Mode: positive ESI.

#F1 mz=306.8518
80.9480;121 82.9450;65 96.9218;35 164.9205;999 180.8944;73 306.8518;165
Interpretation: Likely inorganic or metal-containing ion. It comes off at 0.7 min.

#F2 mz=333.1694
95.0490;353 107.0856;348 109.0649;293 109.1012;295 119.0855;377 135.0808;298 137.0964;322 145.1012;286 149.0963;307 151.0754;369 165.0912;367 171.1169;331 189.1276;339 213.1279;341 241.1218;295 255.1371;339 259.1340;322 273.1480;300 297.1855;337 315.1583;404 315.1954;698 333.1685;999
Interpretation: The ion is C19H25O5+. It comes off at 9.1 min.
Assigned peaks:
  m/z 333.1685 C19H25O5+ precursor
  m/z 315.1583 C19H23O4+ (loss of H2O)
  m/z 273.1480 C17H21O3+ (loss of C2H4O2)
  m/z 255.1371 C17H19O2+ (loss of C2H6O3)
  m/z 241.1218 C16H17O2+ (loss of C3H8O3)
  m/z 213.1279 C15H17O+
  m/z 189.1276 C13H17O+
  m/z 171.1169 C13H15+
  m/z 165.0912 C10H13O2+
  m/z 151.0754 C9H11O2+
  m/z 149.0963 C10H13O+
  m/z 145.1012 C11H13+
  m/z 137.0964 C9H13O+
  m/z 135.0808 C9H11O+
  m/z 119.0855 C9H11+
  m/z 109.1012 C8H13+
  m/z 109.0649 C7H9O+
  m/z 107.0856 C8H11+
  m/z 95.0490 C6H7O+

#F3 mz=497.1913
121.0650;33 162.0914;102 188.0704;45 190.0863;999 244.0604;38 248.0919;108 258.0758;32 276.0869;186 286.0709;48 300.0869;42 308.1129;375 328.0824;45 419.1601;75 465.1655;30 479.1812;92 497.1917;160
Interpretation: C26H29N2O8+; most likely C26H28N2O8 as [M+H]+. No structure assigned. It comes off at 7.4 min.
Assigned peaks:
  m/z 497.1917 C26H29N2O8+ precursor
  m/z 479.1812 C26H27N2O7+ (loss of H2O)
  m/z 419.1601 C24H23N2O5+ (loss of C2H6O3)
  m/z 328.0824 C17H14NO6+
  m/z 308.1129 C15H18NO6+
  m/z 300.0869 C16H14NO5+
  m/z 286.0709 C15H12NO5+
  m/z 276.0869 C14H14NO5+
  m/z 248.0919 C13H14NO4+
  m/z 190.0863 C11H12NO2+
  m/z 188.0704 C11H10NO2+
  m/z 162.0914 C10H12NO+

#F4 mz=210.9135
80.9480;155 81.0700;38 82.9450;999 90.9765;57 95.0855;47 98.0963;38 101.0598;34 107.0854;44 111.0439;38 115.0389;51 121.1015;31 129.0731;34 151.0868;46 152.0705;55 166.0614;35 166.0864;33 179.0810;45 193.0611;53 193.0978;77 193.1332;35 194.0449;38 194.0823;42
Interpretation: Unassigned. It comes off at 0.8 min.

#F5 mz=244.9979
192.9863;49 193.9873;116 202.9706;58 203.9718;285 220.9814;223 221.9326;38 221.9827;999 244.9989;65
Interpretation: Likely inorganic or metal-containing ion. It comes off at 0.6 min.

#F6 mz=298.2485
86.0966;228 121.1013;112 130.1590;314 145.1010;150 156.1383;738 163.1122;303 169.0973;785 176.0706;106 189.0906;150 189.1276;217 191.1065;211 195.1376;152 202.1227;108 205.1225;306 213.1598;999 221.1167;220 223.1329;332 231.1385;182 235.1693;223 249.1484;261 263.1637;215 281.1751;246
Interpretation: Low-mass fragments fit 169.0973 C8H13N2O2+, 156.1383 C9H18NO+, 130.1590 C8H20N+, 121.1013 C9H13+, 86.0966 C5H12N+. Formula candidates: C16H32N3O2+ 0.17. It comes off at 9.1 min.

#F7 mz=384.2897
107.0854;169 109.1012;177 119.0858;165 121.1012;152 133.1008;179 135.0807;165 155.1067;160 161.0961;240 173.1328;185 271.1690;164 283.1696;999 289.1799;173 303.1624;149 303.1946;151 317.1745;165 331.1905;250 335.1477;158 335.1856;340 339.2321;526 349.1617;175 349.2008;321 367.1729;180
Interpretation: Neutral losses: C2H7N to 339.2321. Low-mass fragments fit 173.1328 C13H17+, 155.1067 C9H15O2+, 135.0807 C9H11O+, 133.1008 C10H13+, 121.1012 C9H13+, 119.0858 C9H11+, 109.1012 C8H13+, 107.0854 C8H11+. It comes off at 9.0 min.

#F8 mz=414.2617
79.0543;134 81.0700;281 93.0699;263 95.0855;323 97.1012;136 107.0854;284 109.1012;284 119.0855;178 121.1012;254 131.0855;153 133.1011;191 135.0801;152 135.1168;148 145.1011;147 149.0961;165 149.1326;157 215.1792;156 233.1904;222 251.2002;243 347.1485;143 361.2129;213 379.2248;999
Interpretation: Neutral losses: H2O + NH3 to 379.2248. Low-mass fragments fit 149.1326 C11H17+, 149.0961 C10H13O+, 145.1011 C11H13+, 135.1168 C10H15+, 135.0801 C9H11O+, 133.1011 C10H13+, 131.0855 C10H11+, 121.1012 C9H13+, 119.0855 C9H11+, 109.1012 C8H13+, 107.0854 C8H11+, 97.1012 C7H13+, 95.0855 C7H11+, 93.0699 C7H9+, 81.0700 C6H9+, 79.0543 C6H7+. It comes off at 9.3 min.

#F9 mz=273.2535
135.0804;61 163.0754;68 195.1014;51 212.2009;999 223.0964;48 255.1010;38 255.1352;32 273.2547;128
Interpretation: Ion formula probably C15H33N2O2+. It comes off at 6.9 min.
Assigned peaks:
  m/z 273.2547 C15H33N2O2+ precursor
  m/z 212.2009 C13H26NO+ (loss of C2H7NO)
  m/z 135.0804 C9H11O+

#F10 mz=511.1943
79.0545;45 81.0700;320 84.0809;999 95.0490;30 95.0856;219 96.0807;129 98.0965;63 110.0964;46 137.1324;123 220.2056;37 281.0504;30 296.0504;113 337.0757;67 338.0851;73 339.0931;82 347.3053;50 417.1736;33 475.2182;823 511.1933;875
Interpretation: Neutral losses: HCl to 475.2182. Low-mass fragments fit 137.1324 C10H17+, 98.0965 C6H12N+, 96.0807 C6H10N+, 95.0856 C7H11+, 84.0809 C5H10N+, 81.0700 C6H9+. It comes off at 8.5 min.

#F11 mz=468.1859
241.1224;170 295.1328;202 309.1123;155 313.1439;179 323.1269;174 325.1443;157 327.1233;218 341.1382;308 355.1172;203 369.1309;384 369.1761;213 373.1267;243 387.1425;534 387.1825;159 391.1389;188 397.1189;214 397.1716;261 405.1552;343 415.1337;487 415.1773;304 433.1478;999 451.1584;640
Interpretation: Ion formula probably C22H30NO10+. It comes off at 4.5 min.
Assigned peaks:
  m/z 451.1584 C22H27O10+ (loss of NH3)
  m/z 405.1552 C21H25O8+ (loss of CH5NO2)
  m/z 391.1389 C20H23O8+ (loss of C2H7NO2)
  m/z 355.1172 C20H19O6+
  m/z 341.1382 C20H21O5+
  m/z 327.1233 C19H19O5+
  m/z 325.1443 C20H21O4+
  m/z 323.1269 C20H19O4+
  m/z 313.1439 C19H21O4+
  m/z 309.1123 C19H17O4+
  m/z 295.1328 C19H19O3+
  m/z 241.1224 C16H17O2+

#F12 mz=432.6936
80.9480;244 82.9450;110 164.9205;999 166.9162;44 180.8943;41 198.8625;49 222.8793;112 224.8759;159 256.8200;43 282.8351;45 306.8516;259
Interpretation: Likely inorganic or metal-containing ion. It comes off at 0.8 min.

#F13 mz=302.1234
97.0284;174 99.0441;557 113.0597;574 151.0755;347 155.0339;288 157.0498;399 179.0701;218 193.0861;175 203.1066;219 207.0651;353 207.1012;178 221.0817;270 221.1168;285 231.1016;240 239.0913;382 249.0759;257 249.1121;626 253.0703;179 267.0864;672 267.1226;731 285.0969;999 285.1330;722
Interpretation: Ion formula probably C13H20NO7+. It comes off at 3.3 min.
Assigned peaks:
  m/z 285.0969 C13H17O7+ (loss of NH3)
  m/z 267.0864 C13H15O6+ (loss of H2O + NH3)
  m/z 253.0703 C12H13O6+ (loss of CH7NO)
  m/z 249.0759 C13H13O5+ (loss of 2 H2O + NH3)
  m/z 239.0913 C12H15O5+ (loss of CH5NO2)
  m/z 221.0817 C12H13O4+ (loss of CH7NO3)
  m/z 207.1012 C12H15O3+ (loss of CH5NO4)
  m/z 207.0651 C11H11O4+ (loss of C2H9NO3)
  m/z 193.0861 C11H13O3+
  m/z 179.0701 C10H11O3+
  m/z 157.0498 C7H9O4+
  m/z 155.0339 C7H7O4+
  m/z 151.0755 C9H11O2+
  m/z 113.0597 C6H9O2+
  m/z 99.0441 C5H7O2+
  m/z 97.0284 C5H5O2+

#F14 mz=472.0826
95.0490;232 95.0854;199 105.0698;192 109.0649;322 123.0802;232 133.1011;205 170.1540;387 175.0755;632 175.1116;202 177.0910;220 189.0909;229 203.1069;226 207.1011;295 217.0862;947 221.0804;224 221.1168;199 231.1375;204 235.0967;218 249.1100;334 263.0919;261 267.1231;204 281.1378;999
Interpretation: Low-mass fragments fit 170.1540 C10H20NO+, 133.1011 C10H13+, 123.0802 C8H11O+, 109.0649 C7H9O+, 105.0698 C8H9+, 95.0854 C7H11+, 95.0490 C6H7O+. It comes off at 8.7 min.

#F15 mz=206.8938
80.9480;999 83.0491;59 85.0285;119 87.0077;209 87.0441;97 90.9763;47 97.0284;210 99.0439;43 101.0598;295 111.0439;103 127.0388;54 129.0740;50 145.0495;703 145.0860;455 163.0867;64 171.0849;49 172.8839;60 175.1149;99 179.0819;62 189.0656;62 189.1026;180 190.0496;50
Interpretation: Probably not a sample metabolite as such: salt cluster ion, CHO2Cl2Na4+. It comes off at 0.8 min.

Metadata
Source given for the study: Ocean Environmental Samples
Acquired on: Q Exactive
Method: Q Exactive LC-MS
Data set: 220420 PlumesBlooms EnvMetabOrbi
Tags: Ocean
